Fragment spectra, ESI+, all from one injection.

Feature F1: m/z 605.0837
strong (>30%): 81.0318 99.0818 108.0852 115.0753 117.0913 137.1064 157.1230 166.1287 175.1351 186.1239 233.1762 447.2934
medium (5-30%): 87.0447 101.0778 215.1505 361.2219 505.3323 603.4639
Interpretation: By mass alone: 157.1230 C9H17O2+, 117.0913 C6H13O2+, 115.0753 C6H11O2+, 87.0447 C4H7O2+. No formula scored well. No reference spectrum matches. RT 522 s.

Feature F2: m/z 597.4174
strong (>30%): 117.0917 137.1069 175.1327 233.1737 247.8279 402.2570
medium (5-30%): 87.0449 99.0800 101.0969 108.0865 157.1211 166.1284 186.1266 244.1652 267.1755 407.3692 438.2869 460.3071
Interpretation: By mass alone: 137.1069 C8H13N2+, 117.0917 C6H13O2+, 101.0969 C6H13O+, 87.0449 C4H7O2+. No formula scored well. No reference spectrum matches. RT 523 s.

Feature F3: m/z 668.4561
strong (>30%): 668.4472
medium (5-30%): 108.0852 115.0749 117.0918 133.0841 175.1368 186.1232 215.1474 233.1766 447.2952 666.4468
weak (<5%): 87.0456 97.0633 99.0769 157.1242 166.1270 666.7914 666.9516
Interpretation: By mass alone: 117.0918 C6H13O2+. No formula scored well. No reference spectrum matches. RT 523 s.

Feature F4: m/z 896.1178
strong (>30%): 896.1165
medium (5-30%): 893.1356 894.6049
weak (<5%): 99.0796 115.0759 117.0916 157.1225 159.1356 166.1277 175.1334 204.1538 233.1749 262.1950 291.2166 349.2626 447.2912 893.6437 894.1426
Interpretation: By mass alone: 157.1225 C9H17O2+, 117.0916 C6H13O2+, 115.0759 C6H11O2+. No formula scored well. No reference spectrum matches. RT 523 s.

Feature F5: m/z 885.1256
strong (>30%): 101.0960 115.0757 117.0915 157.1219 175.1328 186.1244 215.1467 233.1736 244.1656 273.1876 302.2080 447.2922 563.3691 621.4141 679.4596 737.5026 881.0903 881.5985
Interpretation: By mass alone: 117.0915 C6H13O2+, 115.0757 C6H11O2+. No formula scored well. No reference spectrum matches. RT 523 s.

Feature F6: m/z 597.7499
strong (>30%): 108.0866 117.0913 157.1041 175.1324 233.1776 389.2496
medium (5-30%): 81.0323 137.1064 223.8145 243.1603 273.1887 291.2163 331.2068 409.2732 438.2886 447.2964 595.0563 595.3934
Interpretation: By mass alone: 117.0913 C6H13O2+. No formula scored well. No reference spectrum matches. RT 523 s.

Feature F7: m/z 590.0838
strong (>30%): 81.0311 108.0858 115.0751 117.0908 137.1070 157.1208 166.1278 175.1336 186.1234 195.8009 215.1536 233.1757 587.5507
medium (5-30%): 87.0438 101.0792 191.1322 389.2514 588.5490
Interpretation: By mass alone: 137.1070 C8H13N2+, 87.0438 C4H7O2+. No formula scored well. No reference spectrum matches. RT 524 s.

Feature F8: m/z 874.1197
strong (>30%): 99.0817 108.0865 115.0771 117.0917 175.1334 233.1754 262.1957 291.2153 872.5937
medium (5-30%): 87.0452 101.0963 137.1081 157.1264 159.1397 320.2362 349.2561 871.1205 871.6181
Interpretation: By mass alone: 137.1081 C8H13N2+, 117.0917 C6H13O2+, 101.0963 C6H13O+. No formula scored well. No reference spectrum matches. RT 524 s.

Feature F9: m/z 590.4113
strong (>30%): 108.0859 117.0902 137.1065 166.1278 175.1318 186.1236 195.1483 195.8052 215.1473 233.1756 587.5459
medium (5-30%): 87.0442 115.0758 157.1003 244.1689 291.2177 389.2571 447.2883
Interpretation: By mass alone: 115.0758 C6H11O2+, 87.0442 C4H7O2+. No formula scored well. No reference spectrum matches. RT 526 s.

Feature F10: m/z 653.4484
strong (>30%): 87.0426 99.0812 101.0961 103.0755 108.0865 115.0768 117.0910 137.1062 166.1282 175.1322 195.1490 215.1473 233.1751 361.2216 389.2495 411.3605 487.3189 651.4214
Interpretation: By mass alone: 117.0910 C6H13O2+, 103.0755 C5H11O2+, 101.0961 C6H13O+, 99.0812 C6H11O+. No formula scored well. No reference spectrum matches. RT 526 s.

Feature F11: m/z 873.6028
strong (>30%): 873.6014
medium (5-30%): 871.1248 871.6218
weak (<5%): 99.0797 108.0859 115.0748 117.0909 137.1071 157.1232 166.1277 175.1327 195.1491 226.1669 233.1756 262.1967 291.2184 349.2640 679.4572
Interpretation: By mass alone: 157.1232 C9H17O2+, 137.1071 C8H13N2+. No formula scored well. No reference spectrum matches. RT 527 s.

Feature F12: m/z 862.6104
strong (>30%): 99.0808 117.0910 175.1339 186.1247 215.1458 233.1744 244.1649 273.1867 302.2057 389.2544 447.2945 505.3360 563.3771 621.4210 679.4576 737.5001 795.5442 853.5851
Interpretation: By mass alone: 117.0910 C6H13O2+, 99.0808 C6H11O+. No formula scored well. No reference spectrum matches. RT 527 s.

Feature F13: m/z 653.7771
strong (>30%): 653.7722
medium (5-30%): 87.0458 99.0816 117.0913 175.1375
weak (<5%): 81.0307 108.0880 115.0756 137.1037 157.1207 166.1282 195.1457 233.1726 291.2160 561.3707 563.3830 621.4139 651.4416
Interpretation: By mass alone: 117.0913 C6H13O2+, 115.0756 C6H11O2+. No formula scored well. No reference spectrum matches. RT 528 s.

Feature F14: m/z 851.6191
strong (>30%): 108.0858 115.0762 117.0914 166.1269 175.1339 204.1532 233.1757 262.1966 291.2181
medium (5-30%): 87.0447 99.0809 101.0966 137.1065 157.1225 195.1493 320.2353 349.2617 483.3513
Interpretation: By mass alone: 157.1225 C9H17O2+, 117.0914 C6H13O2+, 115.0762 C6H11O2+, 101.0966 C6H13O+, 99.0809 C6H11O+, 87.0447 C4H7O2+. No formula scored well. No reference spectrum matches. RT 528 s.

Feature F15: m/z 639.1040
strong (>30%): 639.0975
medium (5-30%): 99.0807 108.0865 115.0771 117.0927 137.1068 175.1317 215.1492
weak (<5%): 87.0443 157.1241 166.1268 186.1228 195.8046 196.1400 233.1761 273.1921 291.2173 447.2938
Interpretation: By mass alone: 137.1068 C8H13N2+, 99.0807 C6H11O+, 87.0443 C4H7O2+. No formula scored well. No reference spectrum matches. RT 529 s.

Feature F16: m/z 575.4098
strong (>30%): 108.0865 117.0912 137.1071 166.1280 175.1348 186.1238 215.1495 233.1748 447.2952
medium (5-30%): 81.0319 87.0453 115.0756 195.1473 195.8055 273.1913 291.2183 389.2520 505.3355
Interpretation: By mass alone: 137.1071 C8H13N2+, 117.0912 C6H13O2+, 115.0756 C6H11O2+. No formula scored well. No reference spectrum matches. RT 530 s.

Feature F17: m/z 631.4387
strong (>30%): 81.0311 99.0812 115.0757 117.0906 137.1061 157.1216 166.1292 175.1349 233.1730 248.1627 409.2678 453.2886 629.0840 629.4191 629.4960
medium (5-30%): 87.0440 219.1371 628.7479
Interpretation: By mass alone: 115.0757 C6H11O2+, 99.0812 C6H11O+, 87.0440 C4H7O2+. No formula scored well. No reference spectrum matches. RT 530 s.

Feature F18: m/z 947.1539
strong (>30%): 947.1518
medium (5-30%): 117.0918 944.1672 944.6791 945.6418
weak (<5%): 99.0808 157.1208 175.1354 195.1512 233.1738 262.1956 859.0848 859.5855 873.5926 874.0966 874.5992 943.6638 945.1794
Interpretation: By mass alone: 117.0918 C6H13O2+, 99.0808 C6H11O+. No formula scored well. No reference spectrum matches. RT 531 s.

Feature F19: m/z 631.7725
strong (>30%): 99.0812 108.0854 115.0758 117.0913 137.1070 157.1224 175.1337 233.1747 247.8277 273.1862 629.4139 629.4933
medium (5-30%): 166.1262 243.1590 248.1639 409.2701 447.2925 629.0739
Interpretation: By mass alone: 157.1224 C9H17O2+, 137.1070 C8H13N2+, 117.0913 C6H13O2+, 115.0758 C6H11O2+, 99.0812 C6H11O+. No formula scored well. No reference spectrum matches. RT 531 s.

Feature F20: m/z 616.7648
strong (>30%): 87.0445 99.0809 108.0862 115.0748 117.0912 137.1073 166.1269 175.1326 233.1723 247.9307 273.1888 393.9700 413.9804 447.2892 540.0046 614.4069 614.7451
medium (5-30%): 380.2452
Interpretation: Likely inorganic or metal-containing ion. This scan alone may not settle the call. Estimated probability 0.70. RT 532 s.

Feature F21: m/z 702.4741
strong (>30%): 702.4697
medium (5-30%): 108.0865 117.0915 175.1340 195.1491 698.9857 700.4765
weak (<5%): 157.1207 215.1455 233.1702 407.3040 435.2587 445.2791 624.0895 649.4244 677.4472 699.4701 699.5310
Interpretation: By mass alone: 117.0915 C6H13O2+. No formula scored well. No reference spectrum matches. RT 532 s.

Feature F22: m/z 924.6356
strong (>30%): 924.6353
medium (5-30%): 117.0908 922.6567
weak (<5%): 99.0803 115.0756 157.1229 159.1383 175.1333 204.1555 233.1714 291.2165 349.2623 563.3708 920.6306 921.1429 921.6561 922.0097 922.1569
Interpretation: By mass alone: 159.1383 C9H19O2+, 157.1229 C9H17O2+, 115.0756 C6H11O2+. No formula scored well. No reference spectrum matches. RT 533 s.

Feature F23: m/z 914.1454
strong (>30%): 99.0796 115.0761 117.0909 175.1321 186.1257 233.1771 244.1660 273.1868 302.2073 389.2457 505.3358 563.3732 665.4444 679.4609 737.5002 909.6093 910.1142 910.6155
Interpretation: By mass alone: 115.0761 C6H11O2+. No formula scored well. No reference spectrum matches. RT 533 s.

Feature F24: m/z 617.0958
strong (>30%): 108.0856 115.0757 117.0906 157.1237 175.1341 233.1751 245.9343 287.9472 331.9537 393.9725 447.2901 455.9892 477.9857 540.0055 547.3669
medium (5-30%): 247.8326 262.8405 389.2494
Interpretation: By mass alone: 115.0757 C6H11O2+. No formula scored well. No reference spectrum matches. RT 534 s.

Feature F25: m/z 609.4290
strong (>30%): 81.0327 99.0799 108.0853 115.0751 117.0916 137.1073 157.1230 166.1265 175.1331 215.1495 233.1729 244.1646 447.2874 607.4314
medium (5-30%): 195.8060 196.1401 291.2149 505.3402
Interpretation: By mass alone: 157.1230 C9H17O2+, 137.1073 C8H13N2+, 117.0916 C6H13O2+. No formula scored well. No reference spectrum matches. RT 534 s.
